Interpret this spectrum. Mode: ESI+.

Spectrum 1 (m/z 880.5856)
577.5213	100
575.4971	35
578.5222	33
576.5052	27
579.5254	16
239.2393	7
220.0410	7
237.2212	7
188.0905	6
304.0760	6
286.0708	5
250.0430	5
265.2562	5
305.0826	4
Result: Peaks explained: 577.5213 C37H69O4+, 239.2393 C16H31O+, 237.2212 C16H29O+, 188.0905 C8H14NO4+. Ion formula probably C45H87NO13P+. Estimated probability 0.58. Observed at 1186 s.

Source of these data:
Study organism: Colostethus panamansis
Instrument: maXis
Sample: medium: R2A broth; extract: ethyl acetate; setting: dorsal skin
Project: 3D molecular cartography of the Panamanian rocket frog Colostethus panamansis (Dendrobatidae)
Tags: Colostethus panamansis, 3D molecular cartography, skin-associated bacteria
